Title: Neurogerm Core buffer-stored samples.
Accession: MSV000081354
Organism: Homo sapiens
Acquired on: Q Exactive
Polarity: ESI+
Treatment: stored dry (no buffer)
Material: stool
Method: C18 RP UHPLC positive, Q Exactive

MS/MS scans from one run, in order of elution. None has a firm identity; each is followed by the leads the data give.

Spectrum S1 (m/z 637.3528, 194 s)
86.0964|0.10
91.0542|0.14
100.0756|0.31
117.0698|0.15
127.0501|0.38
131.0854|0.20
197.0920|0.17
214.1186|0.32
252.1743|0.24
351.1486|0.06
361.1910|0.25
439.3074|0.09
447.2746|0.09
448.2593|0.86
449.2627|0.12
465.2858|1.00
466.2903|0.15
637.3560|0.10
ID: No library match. No formula scored well. By mass alone: 131.0854 C10H11+, 127.0501 C5H7N2O2+, 117.0698 C9H9+, 100.0756 C5H10NO+, 91.0542 C7H7+, 86.0964 C5H12N+.

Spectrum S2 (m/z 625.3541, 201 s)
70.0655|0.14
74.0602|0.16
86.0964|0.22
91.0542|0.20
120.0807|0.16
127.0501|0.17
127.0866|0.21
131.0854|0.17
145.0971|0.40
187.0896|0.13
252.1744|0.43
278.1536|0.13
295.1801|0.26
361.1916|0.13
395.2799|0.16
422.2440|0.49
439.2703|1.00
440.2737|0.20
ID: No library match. Ranked ion formulas (unconfirmed): C29H49N6O9+ (score 0.09, explains 96%). By mass alone: 145.0971 C6H13N2O2+, 131.0854 C10H11+, 127.0866 C6H11N2O+, 127.0501 C5H7N2O2+, 120.0807 C8H10N+, 91.0542 C7H7+, 86.0964 C5H12N+, 74.0602 C3H8NO+. Often a marker: 120.0807 (phenylalanine immonium), 91.0542 (benzyl or tropylium), 86.0964 (leucine or isoleucine immonium); isomers are possible.

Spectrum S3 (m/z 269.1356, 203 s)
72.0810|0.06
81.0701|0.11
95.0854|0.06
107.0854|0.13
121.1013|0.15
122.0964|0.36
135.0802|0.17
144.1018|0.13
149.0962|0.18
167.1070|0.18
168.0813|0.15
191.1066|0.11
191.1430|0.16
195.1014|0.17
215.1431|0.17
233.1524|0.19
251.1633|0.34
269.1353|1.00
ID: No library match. No formula scored well. By mass alone: 144.1018 C7H14NO2+, 122.0964 C8H12N+, 107.0854 C8H11+, 95.0854 C7H11+, 81.0701 C6H9+, 72.0810 C4H10N+.

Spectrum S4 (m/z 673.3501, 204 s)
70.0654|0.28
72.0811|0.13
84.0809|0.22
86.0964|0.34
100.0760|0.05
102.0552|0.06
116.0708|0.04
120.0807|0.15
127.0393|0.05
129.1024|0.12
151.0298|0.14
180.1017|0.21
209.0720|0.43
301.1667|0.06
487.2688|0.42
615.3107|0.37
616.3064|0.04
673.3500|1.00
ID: Tentatively CN(Cc1csc(C(C)(C)O)n1)C(=O)NC(CCN1CCOCC1)C(=O)NC(CCC(N)Cc1ccccc1)Cc1ccccc1 or a related isomer (C35H50N6O4S, [M+Na]+). Likely class: Carboxylic acids and derivatives. Another ion of the same compound would help confirm this. Confidence 0.51.

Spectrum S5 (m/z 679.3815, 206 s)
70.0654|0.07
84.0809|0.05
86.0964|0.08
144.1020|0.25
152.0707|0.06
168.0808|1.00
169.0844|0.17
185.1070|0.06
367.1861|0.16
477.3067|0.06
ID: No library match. No formula scored well. By mass alone: 152.0707 C8H10NO2+, 144.1020 C7H14NO2+, 86.0964 C5H12N+, 84.0809 C5H10N+, 70.0654 C4H8N+.

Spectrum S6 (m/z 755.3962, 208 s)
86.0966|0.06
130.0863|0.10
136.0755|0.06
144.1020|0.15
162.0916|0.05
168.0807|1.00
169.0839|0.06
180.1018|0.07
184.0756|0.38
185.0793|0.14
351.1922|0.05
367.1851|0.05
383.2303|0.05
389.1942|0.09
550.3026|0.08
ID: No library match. No formula scored well. By mass alone: 144.1020 C7H14NO2+, 130.0863 C6H12NO2+, 86.0966 C5H12N+.

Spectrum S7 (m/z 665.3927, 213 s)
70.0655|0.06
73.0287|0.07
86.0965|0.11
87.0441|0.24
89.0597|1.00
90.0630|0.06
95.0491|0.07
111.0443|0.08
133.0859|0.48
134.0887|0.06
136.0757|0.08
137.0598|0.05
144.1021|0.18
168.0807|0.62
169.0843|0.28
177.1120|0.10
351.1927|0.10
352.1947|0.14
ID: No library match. No formula scored well. By mass alone: 144.1021 C7H14NO2+, 136.0757 C8H10NO+, 133.0859 C6H13O3+, 111.0443 C6H7O2+, 95.0491 C6H7O+, 89.0597 C4H9O2+, 87.0441 C4H7O2+, 86.0965 C5H12N+. Often a marker: 133.0859 (polyethylene glycol unit), 89.0597 (polyethylene glycol unit); isomers are possible.

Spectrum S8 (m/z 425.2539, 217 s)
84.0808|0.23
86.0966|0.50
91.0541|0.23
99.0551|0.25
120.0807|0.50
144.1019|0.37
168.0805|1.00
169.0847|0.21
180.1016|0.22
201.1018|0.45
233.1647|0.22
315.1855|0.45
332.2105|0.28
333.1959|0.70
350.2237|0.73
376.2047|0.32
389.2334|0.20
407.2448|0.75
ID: Tentative composition C24H33N4O3+. Confidence 0.57.

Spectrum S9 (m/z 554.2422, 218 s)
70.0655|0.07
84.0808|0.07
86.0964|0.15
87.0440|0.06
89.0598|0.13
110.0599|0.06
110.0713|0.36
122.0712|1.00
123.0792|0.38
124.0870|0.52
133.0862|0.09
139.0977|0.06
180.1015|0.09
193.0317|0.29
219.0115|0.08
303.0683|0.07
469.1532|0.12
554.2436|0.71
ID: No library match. Ranked ion formulas (unconfirmed): C28H36N5O5S+ (score 0.14, explains 100%). By mass alone: 133.0862 C6H13O3+, 122.0712 C6H8N3+, 110.0713 C5H8N3+, 110.0599 C6H8NO+, 89.0598 C4H9O2+, 86.0964 C5H12N+, 84.0808 C5H10N+, 70.0655 C4H8N+. Often a marker: 110.0713 (histidine immonium); isomers are possible.

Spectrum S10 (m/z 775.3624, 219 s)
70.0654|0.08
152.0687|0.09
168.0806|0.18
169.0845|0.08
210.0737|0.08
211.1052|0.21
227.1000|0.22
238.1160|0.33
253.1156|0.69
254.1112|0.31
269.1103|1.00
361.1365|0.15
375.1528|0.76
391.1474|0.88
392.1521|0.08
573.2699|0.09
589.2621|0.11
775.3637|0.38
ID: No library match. No formula scored well. By mass alone: 70.0654 C4H8N+.

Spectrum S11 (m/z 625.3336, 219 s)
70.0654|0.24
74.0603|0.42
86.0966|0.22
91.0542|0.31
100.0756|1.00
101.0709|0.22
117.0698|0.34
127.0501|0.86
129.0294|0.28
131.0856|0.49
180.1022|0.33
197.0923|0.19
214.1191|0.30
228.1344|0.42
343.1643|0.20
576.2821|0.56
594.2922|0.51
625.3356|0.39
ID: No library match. Ranked ion formulas (unconfirmed): C31H49N2O11+ (score 0.33, explains 94%). Losses from the precursor: CH5N to 594.2922. By mass alone: 131.0856 C10H11+, 127.0501 C5H7N2O2+, 117.0698 C9H9+, 101.0709 C4H9N2O+, 100.0756 C5H10NO+, 91.0542 C7H7+, 74.0603 C3H8NO+, 70.0654 C4H8N+. Often a marker: 91.0542 (benzyl or tropylium), 70.0654 (proline immonium); isomers are possible.

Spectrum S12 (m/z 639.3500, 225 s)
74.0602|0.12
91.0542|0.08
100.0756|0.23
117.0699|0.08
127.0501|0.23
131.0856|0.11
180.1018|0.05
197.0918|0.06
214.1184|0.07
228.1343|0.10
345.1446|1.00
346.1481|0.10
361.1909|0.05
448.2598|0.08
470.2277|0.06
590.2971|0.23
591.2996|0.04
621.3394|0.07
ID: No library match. Ranked ion formulas (unconfirmed): C33H47N6O7+ (score 0.09, explains 97%). By mass alone: 131.0856 C10H11+, 127.0501 C5H7N2O2+, 117.0699 C9H9+, 100.0756 C5H10NO+, 91.0542 C7H7+, 74.0602 C3H8NO+.

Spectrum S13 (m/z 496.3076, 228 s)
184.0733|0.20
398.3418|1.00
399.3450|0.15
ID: Tentative composition C27H46NO5S+. Likely class: Steroids and steroid derivatives. Confidence 0.52.

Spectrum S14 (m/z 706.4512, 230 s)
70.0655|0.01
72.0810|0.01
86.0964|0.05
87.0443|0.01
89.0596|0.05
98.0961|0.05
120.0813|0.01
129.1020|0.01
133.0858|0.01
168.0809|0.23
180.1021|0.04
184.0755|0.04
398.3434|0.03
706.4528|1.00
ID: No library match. No formula scored well. By mass alone: 120.0813 C8H10N+, 98.0961 C6H12N+, 89.0596 C4H9O2+, 86.0964 C5H12N+, 72.0810 C4H10N+, 70.0655 C4H8N+. Often a marker: 89.0596 (polyethylene glycol unit); isomers are possible.

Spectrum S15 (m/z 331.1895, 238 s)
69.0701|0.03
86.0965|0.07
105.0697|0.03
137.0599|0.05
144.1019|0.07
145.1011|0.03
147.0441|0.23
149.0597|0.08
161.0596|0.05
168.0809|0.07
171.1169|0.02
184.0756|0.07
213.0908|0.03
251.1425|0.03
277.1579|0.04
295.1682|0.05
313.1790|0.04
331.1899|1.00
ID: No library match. No formula scored well. Losses from the precursor: H2O to 313.1790, 2 H2O to 295.1682, 3 H2O to 277.1579. By mass alone: 171.1169 C13H15+, 145.1011 C11H13+, 144.1019 C7H14NO2+, 105.0697 C8H9+, 86.0965 C5H12N+, 69.0701 C5H9+.

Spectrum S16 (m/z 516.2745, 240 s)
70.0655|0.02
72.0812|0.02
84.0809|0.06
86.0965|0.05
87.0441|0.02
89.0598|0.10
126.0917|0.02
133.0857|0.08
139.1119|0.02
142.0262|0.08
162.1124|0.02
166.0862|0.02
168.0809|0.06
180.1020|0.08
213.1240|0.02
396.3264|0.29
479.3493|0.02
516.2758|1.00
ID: Tentative composition C27H43NNaO5S+. Another ion of the same compound would help confirm this. Confidence 0.75.

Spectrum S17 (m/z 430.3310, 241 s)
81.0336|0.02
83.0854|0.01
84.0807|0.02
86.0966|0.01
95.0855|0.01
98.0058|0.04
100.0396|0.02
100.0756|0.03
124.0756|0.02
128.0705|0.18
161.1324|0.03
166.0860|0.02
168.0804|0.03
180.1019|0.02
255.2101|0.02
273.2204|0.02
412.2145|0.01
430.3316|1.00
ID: Ion C27H44NO3+, likely [M+H]+ of C27H43NO3; structure open. Confidence 0.82.

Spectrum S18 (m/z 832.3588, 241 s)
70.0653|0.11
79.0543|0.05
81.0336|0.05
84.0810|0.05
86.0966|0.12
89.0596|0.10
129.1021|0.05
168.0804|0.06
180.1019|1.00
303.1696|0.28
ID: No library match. No formula scored well. By mass alone: 89.0596 C4H9O2+, 86.0966 C5H12N+, 84.0810 C5H10N+, 81.0336 C5H5O+, 79.0543 C6H7+, 70.0653 C4H8N+.

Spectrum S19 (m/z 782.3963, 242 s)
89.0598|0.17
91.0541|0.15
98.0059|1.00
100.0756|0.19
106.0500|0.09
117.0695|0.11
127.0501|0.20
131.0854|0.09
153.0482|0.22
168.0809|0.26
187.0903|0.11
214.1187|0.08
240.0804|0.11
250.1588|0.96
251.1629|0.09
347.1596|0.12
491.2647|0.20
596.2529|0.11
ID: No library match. No formula scored well. By mass alone: 131.0854 C10H11+, 127.0501 C5H7N2O2+, 117.0695 C9H9+, 106.0500 C3H8NO3+, 100.0756 C5H10NO+, 91.0541 C7H7+, 89.0598 C4H9O2+. Often a marker: 91.0541 (benzyl or tropylium), 89.0598 (polyethylene glycol unit); isomers are possible.

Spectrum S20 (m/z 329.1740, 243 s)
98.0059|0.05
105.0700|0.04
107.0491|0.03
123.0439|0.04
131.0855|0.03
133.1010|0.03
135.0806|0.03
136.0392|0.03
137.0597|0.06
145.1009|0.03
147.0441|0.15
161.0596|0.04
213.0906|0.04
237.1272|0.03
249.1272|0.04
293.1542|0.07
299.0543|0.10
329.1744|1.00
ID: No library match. No formula scored well. Losses from the precursor: 2 H2O to 293.1542. By mass alone: 145.1009 C11H13+, 135.0806 C9H11O+, 133.1010 C10H13+, 131.0855 C10H11+, 107.0491 C7H7O+, 105.0700 C8H9+.

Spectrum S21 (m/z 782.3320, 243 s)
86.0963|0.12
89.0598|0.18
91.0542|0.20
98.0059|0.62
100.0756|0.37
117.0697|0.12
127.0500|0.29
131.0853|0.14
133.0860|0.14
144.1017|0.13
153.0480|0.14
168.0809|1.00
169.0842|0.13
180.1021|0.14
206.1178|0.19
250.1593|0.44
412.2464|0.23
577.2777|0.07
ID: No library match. No formula scored well. By mass alone: 144.1017 C7H14NO2+, 133.0860 C6H13O3+, 131.0853 C10H11+, 127.0500 C5H7N2O2+, 117.0697 C9H9+, 100.0756 C5H10NO+, 91.0542 C7H7+, 89.0598 C4H9O2+. Often a marker: 91.0542 (benzyl or tropylium), 89.0598 (polyethylene glycol unit); isomers are possible.

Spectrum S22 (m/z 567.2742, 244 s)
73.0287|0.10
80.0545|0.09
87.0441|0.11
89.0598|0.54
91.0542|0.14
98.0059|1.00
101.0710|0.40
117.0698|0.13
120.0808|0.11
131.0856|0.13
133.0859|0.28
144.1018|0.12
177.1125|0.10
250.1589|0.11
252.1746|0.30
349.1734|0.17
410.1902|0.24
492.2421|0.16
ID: Tentative composition C29H39N6O4S+. Confidence 0.62.
Structure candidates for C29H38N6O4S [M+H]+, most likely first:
- CNC(=O)NC(CCN)C(=O)NC(CCC(Cc1ccccc1)NC(=O)OCc1cncs1)Cc1ccccc1, p=0.34
- not listed, p=0.66

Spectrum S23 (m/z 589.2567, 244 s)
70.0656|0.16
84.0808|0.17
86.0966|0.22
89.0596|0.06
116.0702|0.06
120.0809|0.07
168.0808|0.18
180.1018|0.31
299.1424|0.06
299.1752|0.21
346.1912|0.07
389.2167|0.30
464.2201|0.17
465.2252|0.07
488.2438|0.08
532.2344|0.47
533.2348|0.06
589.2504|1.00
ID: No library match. No formula scored well. By mass alone: 120.0809 C8H10N+, 116.0702 C5H10NO2+, 89.0596 C4H9O2+, 86.0966 C5H12N+, 84.0808 C5H10N+, 70.0656 C4H8N+. Often a marker: 86.0966 (leucine or isoleucine immonium), 84.0808 (lysine or pipecolate immonium), 70.0656 (proline immonium); isomers are possible.

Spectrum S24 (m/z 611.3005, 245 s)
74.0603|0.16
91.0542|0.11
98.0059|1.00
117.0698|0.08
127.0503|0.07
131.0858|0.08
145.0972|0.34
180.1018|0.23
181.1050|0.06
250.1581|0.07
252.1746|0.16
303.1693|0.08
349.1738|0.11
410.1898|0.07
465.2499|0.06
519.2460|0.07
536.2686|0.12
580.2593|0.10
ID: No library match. No formula scored well. Losses from the precursor: C2H5NO2 to 536.2686. By mass alone: 145.0972 C6H13N2O2+, 131.0858 C10H11+, 127.0503 C5H7N2O2+, 117.0698 C9H9+, 91.0542 C7H7+, 74.0603 C3H8NO+.

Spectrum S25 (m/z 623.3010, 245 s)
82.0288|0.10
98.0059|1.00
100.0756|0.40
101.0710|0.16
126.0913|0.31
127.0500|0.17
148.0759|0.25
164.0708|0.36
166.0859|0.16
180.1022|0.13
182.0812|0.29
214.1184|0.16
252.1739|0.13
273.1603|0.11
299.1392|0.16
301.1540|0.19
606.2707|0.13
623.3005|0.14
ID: Tentative composition C32H43N6O5S+. Confidence 0.56.
